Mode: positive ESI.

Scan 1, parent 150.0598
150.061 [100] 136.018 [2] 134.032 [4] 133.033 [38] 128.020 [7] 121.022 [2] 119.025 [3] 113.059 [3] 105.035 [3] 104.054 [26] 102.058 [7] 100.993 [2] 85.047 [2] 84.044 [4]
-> Likely Methionine, CSCCC(N)C(=O)O (C5H11NO2S, [M+H]+). Likely class: Carboxylic acids and derivatives. A better scan would help confirm this. It comes off at 0.4 min.
Structure candidates for C5H11NO2S [M+H]+, most likely first: Methionine, CSCCC(N)C(=O)O, p=0.79; none of these, p=0.21
Peak assignments: 150.061: C5H12NO2S+ precursor; 133.033: C5H9O2S+ loss of NH3; 104.054: C4H10NS+ loss of CH2O2; 84.044: C4H6NO+ loss of CH6OS

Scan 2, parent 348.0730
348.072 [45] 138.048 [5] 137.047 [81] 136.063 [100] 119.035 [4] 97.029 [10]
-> Likely adenosine 5'-monophosphate, Nc1ncnc2c1ncn2C1OC(COP(=O)(O)O)C(O)C1O (C10H14N5O7P, [M+H]+). It comes off at 0.4 min.
Structure candidates for C10H14N5O7P [M+H]+, most likely first: adenosine 5'-monophosphate, Nc1ncnc2c1ncn2C1OC(COP(=O)(O)O)C(O)C1O, p=0.72; 2'-Adenylic acid, Nc1ncnc2c1ncn2C1OC(CO)C(O)C1OP(=O)(O)O, p=0.04; 3'-AMP, Nc1ncnc2c1ncn2C1OC(CO)C(OP(=O)(O)O)C1O, p=0.03; none of these, p=0.21
Peak assignments: 348.072: C10H15N5O7P+ precursor; 97.029: C5H5O2+

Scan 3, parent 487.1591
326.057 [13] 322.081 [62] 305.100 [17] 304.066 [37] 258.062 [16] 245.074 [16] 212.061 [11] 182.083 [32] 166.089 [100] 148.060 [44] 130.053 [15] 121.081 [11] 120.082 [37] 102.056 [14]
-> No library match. No confident formula. Small ions: 120.082 C8H10N+, 102.056 C4H8NO2+. It comes off at 0.6 min.

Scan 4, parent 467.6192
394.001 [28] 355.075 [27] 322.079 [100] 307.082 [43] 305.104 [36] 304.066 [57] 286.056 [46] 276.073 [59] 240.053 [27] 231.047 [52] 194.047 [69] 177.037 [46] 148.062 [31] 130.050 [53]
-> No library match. No confident formula. It comes off at 0.6 min.

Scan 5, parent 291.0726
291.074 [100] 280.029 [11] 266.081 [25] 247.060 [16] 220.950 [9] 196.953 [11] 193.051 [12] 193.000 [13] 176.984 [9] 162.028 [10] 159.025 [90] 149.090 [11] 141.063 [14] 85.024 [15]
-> Likely Inosine, O=c1nc[nH]c2c1ncn2C1OC(CO)C(O)C1O (C10H12N4O5, [M+Na]+). Another ion of the same compound would help confirm this. It comes off at 0.9 min.
Peak assignments: 291.074: C10H12N4NaO5+ precursor; 162.028: C5H5N3NaO2+

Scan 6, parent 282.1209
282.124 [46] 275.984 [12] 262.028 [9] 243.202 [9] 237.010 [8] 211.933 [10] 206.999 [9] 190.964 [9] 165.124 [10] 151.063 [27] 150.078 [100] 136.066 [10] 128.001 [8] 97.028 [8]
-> Tentative composition C11H16N5O4+. A better scan would help confirm this. It comes off at 1.3 min.
Peak assignments: 282.124: C11H16N5O4+ precursor; 151.063: C6H7N4O+; 150.078: C6H8N5+; 97.028: C5H5O2+

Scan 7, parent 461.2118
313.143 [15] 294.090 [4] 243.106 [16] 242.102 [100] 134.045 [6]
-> Tentative composition C18H34N2NaO10+. It comes off at 1.3 min.
Peak assignments: 134.045: C4H8NO4+

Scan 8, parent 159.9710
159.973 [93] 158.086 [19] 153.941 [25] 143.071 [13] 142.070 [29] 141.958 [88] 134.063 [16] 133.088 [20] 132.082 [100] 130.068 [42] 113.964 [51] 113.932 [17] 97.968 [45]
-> Tentative composition C4H2NO4S+. A better scan would help confirm this. It comes off at 1.4 min.

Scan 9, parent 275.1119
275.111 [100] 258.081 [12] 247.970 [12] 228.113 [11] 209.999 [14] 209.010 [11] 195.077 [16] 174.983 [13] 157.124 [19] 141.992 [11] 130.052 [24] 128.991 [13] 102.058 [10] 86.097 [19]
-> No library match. No confident formula. Small ions: 86.097 C5H12N+. It comes off at 1.4 min.

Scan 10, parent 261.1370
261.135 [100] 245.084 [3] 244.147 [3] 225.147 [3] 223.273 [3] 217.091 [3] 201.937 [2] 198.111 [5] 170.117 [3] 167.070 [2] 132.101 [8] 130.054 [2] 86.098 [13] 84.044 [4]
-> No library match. No confident formula. Small ions: 86.098 C5H12N+. It comes off at 1.5 min.

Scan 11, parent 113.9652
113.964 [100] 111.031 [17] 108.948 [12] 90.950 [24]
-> Likely iron adduct ion: FeC2H4NO+. A better scan would help confirm this. It comes off at 1.5 min.

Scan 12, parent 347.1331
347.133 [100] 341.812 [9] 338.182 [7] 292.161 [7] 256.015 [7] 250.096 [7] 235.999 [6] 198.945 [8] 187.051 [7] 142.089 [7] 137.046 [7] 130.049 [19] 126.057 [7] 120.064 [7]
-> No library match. No confident formula. Small ions: 126.057 C6H8NO2+. It comes off at 1.6 min.

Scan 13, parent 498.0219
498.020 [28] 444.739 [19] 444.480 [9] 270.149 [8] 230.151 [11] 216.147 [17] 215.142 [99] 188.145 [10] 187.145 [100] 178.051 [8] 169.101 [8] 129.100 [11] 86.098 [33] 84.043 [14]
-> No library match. No confident formula. Small ions: 86.098 C5H12N+. It comes off at 1.6 min.

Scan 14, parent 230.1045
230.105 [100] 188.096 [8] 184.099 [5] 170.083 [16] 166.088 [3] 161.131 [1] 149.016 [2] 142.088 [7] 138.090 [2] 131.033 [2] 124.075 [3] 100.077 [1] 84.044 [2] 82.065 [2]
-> Tentative composition C10H16NO5+. A better scan would help confirm this. It comes off at 1.7 min.
Peak assignments: 230.105: C10H16NO5+ precursor; 184.099: C9H14NO3+ loss of CH2O2; 170.083: C8H12NO3+ loss of C2H4O2; 166.088: C9H12NO2+ loss of CH2O2 + H2O; 142.088: C7H12NO2+ loss of C3H4O3; 100.077: C5H10NO+; 84.044: C4H6NO+; 82.065: C5H8N+

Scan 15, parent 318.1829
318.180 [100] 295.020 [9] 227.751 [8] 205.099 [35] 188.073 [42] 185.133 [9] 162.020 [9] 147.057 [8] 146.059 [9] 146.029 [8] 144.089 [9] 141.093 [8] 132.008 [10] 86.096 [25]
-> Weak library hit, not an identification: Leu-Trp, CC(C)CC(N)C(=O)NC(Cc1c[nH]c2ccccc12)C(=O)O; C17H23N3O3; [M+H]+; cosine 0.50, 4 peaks. Formula candidates: C17H24N3O3+ 0.14. Small ions: 141.093 C8H13O2+, 86.096 C5H12N+. It comes off at 1.9 min.

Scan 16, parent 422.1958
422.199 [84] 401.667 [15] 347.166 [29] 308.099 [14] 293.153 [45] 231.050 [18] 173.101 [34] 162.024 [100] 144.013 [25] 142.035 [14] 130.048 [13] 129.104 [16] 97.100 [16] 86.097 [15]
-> C17H32N3O7S+; most likely C17H31N3O7S as [M+H]+. No structure assigned. A better scan would help confirm this. It comes off at 1.9 min.
Structure candidates for C17H31N3O7S [M+H]+, most likely first: CCCC(C)(CCO)SCC(NC(=O)CCC(N)C(=O)O)C(=O)NCC(=O)O, p=0.10; CCCCC(CCO)SCC(NC(=O)CCC(N)C(=O)O)C(=O)NCC(=O)O (in silico), p=0.08; none of these, p=0.82
Peak assignments: 422.199: C17H32N3O7S+ precursor; 347.166: C15H27N2O5S+ loss of C2H5NO2; 308.099: C15H18NO4S+; 293.153: C12H25N2O4S+; 173.101: C9H17OS+; 162.024: C5H8NO3S+; 144.013: C5H6NO2S+; 142.035: C2H8NO6+; 129.104: C6H13N2O+; 86.097: C5H12N+

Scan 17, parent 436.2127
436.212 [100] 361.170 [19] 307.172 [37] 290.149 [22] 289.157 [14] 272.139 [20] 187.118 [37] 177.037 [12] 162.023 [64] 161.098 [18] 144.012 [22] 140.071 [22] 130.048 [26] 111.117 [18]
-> Tentative composition C18H34N3O7S+. It comes off at 2.1 min.
Structure candidates for C18H33N3O7S [M+H]+, most likely first: Glutamyl-S-(C8H17O)-cysteinylglycine, CCCCCCCC(O)SCC(NC(=O)CCC(N)C(=O)O)C(=O)NCC(=O)O, p=0.14; CCC(O)CCCCCSCC(NC(=O)CCC(N)C(=O)O)C(=O)NCC(=O)O (in silico), p=0.06; NC(CCC(=O)NC(CSCCCCCCCCO)C(=O)NCC(=O)O)C(=O)O (in silico), p=0.03; none of these, p=0.77
Peak assignments: 436.212: C18H34N3O7S+ precursor; 361.170: C17H29O6S+ loss of CH5N3O; 307.172: C13H27N2O4S+; 289.157: C16H21N2O3+; 187.118: C10H19OS+; 162.023: C5H8NO3S+; 161.098: C11H13O+; 144.012: C5H6NO2S+; 140.071: C7H10NO2+; 111.117: C8H15+

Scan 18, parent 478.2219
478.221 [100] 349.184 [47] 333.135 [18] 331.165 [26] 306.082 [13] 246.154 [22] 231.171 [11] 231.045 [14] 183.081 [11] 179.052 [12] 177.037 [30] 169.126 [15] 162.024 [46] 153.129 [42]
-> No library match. No confident formula. It comes off at 2.1 min.

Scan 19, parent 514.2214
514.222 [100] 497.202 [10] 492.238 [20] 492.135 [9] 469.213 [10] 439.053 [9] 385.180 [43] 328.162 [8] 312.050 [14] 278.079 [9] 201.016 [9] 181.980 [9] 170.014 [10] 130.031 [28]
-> C21H37N3NaO8S+; most likely C21H37N3O8S as [M+Na]+. No structure assigned. Another ion of the same compound would help confirm this. It comes off at 2.6 min.
Peak assignments: 514.222: C21H37N3NaO8S+ precursor; 385.180: C16H30N2NaO5S+; 328.162: C16H26NO4S+

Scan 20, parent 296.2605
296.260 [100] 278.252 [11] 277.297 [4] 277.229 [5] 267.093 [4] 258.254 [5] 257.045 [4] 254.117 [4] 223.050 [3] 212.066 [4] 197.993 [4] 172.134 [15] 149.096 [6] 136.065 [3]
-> Tentative composition C18H34NO2+. It comes off at 2.7 min.

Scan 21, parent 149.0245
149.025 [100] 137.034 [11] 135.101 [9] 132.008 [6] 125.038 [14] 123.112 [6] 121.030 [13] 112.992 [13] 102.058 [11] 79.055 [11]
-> Tentative composition C8H5O3+. May be an in-source fragment. It comes off at 2.7 min.

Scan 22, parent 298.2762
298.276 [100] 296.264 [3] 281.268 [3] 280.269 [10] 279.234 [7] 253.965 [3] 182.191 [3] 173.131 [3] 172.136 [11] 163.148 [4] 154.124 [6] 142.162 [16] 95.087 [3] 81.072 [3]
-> Tentative composition C18H36NO2+. It comes off at 2.8 min.

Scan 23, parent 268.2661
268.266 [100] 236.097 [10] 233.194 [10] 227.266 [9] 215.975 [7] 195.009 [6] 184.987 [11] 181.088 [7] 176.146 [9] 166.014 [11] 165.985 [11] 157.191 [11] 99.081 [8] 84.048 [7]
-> Tentative composition C17H34NO+. Another ion of the same compound would help confirm this. It comes off at 3.3 min.

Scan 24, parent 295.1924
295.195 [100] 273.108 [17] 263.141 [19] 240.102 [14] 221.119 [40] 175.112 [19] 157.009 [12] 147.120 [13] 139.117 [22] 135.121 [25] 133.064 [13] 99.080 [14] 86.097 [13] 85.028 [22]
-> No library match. No confident formula. Small ions: 86.097 C5H12N+. It comes off at 3.3 min.

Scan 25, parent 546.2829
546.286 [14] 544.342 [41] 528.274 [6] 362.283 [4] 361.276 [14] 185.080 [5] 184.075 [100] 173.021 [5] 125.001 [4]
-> Likely the lipid LPS 20:4 (C26H44NO9P, [M+H]+). It comes off at 3.7 min.
Peak assignments: 546.286: C26H45NO9P+ precursor; 528.274: C26H43NO8P+ loss of H2O; 361.276: C23H37O3+; 184.075: C5H15NO4P+; 173.021: C3H10O6P+; 125.001: C2H6O4P+

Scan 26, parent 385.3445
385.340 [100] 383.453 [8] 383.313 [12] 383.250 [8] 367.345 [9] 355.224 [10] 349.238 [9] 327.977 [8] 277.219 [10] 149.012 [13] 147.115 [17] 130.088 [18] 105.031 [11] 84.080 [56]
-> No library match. No confident formula. Small ions: 130.088 C6H12NO2+. It comes off at 3.9 min.

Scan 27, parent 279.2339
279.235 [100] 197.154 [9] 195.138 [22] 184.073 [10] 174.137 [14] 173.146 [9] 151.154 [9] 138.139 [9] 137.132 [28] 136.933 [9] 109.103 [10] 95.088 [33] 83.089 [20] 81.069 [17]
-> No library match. No confident formula. Small ions: 109.103 C8H13+. It comes off at 4.2 min.

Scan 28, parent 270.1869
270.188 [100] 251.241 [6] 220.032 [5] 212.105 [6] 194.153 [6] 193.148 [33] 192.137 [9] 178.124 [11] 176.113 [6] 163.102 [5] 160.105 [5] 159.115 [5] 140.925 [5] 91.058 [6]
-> Tentative composition C18H24NO+. A better scan would help confirm this. It comes off at 4.3 min.

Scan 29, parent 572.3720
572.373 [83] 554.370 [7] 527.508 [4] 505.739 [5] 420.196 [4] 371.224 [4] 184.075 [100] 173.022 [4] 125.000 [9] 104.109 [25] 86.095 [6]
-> C30H55NO7P+; most likely C30H54NO7P as [M+H]+. No structure assigned. A better scan would help confirm this. It comes off at 4.5 min.
Peak assignments: 572.373: C30H55NO7P+ precursor; 173.022: C3H10O6P+; 125.000: C2H6O4P+

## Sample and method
Organism or sample type: Mus musculus
Acquired on: Bruker impact HD (Q-TOF)
Preparation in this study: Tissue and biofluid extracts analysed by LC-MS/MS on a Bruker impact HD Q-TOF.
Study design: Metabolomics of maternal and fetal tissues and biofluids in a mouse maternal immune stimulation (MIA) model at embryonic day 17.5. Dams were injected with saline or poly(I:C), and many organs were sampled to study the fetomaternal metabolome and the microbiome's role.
This injection: material: fetal brain; treatment: saline (vehicle control); time: embryonic day 17.5
Dataset: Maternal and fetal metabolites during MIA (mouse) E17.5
Keywords: Microbiome, pregnancy, fetomaternal
